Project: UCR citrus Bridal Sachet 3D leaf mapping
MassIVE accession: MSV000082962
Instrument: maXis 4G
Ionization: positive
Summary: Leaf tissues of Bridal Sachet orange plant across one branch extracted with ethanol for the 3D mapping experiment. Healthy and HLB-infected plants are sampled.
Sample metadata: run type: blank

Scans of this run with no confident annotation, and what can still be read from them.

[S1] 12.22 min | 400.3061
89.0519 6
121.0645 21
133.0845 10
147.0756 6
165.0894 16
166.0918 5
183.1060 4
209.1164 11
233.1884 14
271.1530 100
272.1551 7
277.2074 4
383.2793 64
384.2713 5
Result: Losses from the precursor: NH3 to 383.2793. Main product ions: 384.2713 C21H38NO5+, 383.2793 C22H39O5+, 271.1530 C14H23O5+, 209.1164 C12H17O3+. [M+NH4]+ of C22H38O5; best candidate, uncertain: Triton X-45(n=4), CC(C)(C)CC(C)(C)c1ccc(OCCOCCOCCOCCO)cc1. Estimated probability 0.67.
Candidates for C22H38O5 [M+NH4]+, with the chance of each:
Triton X-45(n=4), CC(C)(C)CC(C)(C)c1ccc(OCCOCCOCCOCCO)cc1 67%
CCCCCC(C)(C)c1ccc(OCCOCCOCCOCCO)cc1 3%
none of these 30%

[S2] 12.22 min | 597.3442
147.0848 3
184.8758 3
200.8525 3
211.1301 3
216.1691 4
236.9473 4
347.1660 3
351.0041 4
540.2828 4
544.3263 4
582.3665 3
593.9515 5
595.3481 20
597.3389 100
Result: Ion formula C30H54KO9+; adduct and structure open. Another ion of the same compound would help confirm this.

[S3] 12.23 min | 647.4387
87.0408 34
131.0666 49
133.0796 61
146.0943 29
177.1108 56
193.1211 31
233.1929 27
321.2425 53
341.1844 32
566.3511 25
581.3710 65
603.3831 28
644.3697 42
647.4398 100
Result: Ion formula probably C34H63O11+. A better scan would help confirm this.

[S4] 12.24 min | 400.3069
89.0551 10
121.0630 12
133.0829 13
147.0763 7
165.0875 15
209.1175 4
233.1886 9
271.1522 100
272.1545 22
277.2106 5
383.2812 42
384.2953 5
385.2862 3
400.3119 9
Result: Losses from the precursor: NH3 to 383.2812. Ion formula probably C22H42NO5+. A better scan would help confirm this. Estimated probability 0.88.

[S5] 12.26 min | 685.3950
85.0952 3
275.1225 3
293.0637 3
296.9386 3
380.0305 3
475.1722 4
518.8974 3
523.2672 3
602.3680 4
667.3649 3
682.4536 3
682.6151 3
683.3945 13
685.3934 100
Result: Ion formula probably C34H62KO11+. Another ion of the same compound would help confirm this.

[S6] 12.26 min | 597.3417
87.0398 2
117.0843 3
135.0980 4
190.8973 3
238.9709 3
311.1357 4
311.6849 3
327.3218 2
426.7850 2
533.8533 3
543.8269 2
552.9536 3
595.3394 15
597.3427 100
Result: Ion formula C30H54KO9+; adduct and structure open. Another ion of the same compound would help confirm this.

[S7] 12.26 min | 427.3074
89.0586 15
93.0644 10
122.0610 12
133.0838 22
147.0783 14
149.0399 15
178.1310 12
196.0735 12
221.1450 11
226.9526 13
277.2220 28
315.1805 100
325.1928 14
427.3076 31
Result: Ion formula probably C24H43O6+. Another ion of the same compound would help confirm this. Much of the strong signal is not assigned to this ion.

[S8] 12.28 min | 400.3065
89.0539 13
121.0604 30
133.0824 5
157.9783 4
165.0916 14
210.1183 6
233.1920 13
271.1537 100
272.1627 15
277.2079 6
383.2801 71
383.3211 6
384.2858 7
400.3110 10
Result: Losses from the precursor: NH3 to 383.2801. [M+NH4]+ of C22H38O5; best candidate, uncertain: Triton X-45(n=4), CC(C)(C)CC(C)(C)c1ccc(OCCOCCOCCOCCO)cc1. A better scan would help confirm this. Estimated probability 0.52.
Candidates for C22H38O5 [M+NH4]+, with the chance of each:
Triton X-45(n=4), CC(C)(C)CC(C)(C)c1ccc(OCCOCCOCCOCCO)cc1 52%
none of these 48%

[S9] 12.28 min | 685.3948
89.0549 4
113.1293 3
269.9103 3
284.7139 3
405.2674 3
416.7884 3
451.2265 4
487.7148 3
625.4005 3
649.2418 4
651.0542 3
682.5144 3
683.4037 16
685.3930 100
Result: Ion formula probably C34H62KO11+. Another ion of the same compound would help confirm this.

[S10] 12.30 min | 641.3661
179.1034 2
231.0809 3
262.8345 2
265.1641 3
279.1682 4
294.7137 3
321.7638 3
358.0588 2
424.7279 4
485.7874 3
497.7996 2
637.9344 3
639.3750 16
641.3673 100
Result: Ion formula probably C32H58KO10+. Another ion of the same compound would help confirm this.

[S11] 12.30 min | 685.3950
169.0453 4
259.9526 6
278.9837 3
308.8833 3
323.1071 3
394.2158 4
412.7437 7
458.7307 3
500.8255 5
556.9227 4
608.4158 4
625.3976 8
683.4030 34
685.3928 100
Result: Ion formula probably C34H62KO11+. Another ion of the same compound would help confirm this.

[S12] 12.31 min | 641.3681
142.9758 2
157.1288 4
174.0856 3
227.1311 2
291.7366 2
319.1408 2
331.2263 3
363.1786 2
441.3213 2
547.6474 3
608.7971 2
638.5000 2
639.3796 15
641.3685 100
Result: Ion formula C32H58KO10+; adduct and structure open. Another ion of the same compound would help confirm this.

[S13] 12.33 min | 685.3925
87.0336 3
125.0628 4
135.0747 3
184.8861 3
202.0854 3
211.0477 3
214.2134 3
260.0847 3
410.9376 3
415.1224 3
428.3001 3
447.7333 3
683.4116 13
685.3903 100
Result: Ion formula probably C34H62KO11+. Another ion of the same compound would help confirm this.

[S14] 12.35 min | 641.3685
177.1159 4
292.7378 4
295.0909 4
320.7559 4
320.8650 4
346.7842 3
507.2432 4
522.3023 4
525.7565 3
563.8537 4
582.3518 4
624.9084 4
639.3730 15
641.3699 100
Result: Ion formula C32H58KO10+; adduct and structure open. Another ion of the same compound would help confirm this.

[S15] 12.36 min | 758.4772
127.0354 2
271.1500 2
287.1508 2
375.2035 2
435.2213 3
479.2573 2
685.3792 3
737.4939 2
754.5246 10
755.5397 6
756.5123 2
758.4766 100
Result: Ion formula C32H72NO18+; adduct and structure open. Another ion of the same compound would help confirm this.

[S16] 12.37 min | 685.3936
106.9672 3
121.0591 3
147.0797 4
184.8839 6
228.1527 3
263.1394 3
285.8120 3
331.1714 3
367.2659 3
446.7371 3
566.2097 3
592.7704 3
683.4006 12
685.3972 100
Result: Ion formula probably C34H62KO11+. Another ion of the same compound would help confirm this.

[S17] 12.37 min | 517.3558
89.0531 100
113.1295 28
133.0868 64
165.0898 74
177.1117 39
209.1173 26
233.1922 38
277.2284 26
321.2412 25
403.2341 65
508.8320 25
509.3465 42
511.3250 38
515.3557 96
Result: Ion formula probably C31H49O6+. A better scan would help confirm this. Much of the strong signal is not assigned to this ion.

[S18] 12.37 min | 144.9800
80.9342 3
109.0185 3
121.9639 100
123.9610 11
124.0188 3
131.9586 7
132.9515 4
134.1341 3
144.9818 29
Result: Reads as inorganic or metal-containing ion. A better scan would help confirm this. Estimated probability 0.71.

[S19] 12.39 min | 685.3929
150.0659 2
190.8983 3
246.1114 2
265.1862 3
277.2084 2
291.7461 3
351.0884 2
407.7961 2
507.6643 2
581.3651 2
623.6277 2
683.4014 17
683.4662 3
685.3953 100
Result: Ion formula probably C34H62KO11+. Another ion of the same compound would help confirm this.

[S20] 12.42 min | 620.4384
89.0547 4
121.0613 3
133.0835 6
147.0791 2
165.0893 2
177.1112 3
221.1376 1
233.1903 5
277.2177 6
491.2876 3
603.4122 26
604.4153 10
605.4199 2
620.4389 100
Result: Losses from the precursor: NH3 to 603.4122. [M+NH4]+ of C32H58O10; best candidate, uncertain: Igepal CA, CC(C)(C)CC(C)(C)c1ccc(OCCOCCOCCOCCOCCOCCOCCOCCOCCO)cc1. Likely class: Benzene and substituted derivatives. Estimated probability 0.60.
Candidates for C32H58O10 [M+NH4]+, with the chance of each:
Igepal CA, CC(C)(C)CC(C)(C)c1ccc(OCCOCCOCCOCCOCCOCCOCCOCCOCCO)cc1 60%
CCCCCCCCc1ccc(OCCOCCOCCOCCOCCOCCOCCOCCOCCO)cc1 13%
none of these 27%

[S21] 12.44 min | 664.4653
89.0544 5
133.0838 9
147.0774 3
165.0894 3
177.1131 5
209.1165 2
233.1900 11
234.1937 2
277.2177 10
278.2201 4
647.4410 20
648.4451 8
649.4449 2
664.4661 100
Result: Losses from the precursor: NH3 to 647.4410. Ion formula C34H66NO11+; adduct and structure open. Estimated probability 0.99.

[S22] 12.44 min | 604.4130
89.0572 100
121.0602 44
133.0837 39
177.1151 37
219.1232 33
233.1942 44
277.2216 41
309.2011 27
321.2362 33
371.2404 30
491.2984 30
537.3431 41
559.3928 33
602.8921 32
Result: Ion formula probably C32H59O10+. The selected precursor is its M+1 isotope peak.

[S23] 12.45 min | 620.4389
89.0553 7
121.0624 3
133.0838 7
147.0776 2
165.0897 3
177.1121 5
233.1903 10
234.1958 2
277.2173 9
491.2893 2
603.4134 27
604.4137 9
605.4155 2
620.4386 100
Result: Losses from the precursor: NH3 to 603.4134. [M+NH4]+ of C32H58O10; best candidate, uncertain: Igepal CA, CC(C)(C)CC(C)(C)c1ccc(OCCOCCOCCOCCOCCOCCOCCOCCOCCO)cc1. Estimated probability 0.60.
Candidates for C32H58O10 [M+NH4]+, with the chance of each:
Igepal CA, CC(C)(C)CC(C)(C)c1ccc(OCCOCCOCCOCCOCCOCCOCCOCCOCCO)cc1 60%
CCCCCCCCc1ccc(OCCOCCOCCOCCOCCOCCOCCOCCOCCO)cc1 13%
none of these 27%

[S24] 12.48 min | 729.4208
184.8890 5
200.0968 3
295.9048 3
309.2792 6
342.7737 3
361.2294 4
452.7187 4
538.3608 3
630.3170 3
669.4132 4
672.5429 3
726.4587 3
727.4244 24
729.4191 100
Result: Ion formula C36H66KO12+; adduct and structure open. Another ion of the same compound would help confirm this.

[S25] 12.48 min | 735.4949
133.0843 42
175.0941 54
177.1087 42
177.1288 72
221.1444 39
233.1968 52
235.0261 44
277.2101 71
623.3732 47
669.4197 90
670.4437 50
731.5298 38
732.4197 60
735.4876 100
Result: Ion formula probably C38H71O13+. A better scan would help confirm this. Much of the strong signal is not assigned to this ion.

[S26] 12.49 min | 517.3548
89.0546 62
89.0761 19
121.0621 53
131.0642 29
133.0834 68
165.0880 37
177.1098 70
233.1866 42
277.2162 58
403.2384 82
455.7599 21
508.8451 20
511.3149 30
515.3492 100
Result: Ion formula probably C31H49O6+. A better scan would help confirm this. Much of the strong signal is not assigned to this ion.

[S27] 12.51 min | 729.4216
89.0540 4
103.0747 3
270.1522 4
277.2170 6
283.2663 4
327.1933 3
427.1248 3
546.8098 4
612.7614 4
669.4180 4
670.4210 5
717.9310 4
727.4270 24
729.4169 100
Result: Ion formula probably C36H66KO12+. Another ion of the same compound would help confirm this.

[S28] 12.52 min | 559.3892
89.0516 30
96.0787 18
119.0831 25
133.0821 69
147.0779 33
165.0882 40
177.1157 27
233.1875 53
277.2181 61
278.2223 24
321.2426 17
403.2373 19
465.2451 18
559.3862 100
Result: Ion formula probably C30H55O9+. A better scan would help confirm this. Much of the strong signal is not assigned to this ion.

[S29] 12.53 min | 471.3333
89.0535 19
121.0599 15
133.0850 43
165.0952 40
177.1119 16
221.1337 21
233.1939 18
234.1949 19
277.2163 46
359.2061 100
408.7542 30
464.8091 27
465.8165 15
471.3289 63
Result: Ion formula probably C26H47O7+. A better scan would help confirm this. Estimated probability 0.78.
Candidates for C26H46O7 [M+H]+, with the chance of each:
CCCCCCCCc1ccc(OCCOCCOCCOCCOCCOCCO)cc1 13%
CCCCCCCCOCCOCCOCCOCCOCCOCCOc1ccccc1 7%
CC(C)(C)CC(C)(C)c1ccc(OCCOCCOCCOCCOCCOCCO)cc1 4%
CC(C)CCCCCc1ccccc1OCCOCCOCCOCCOCCOCCO 3%
none of these 73%
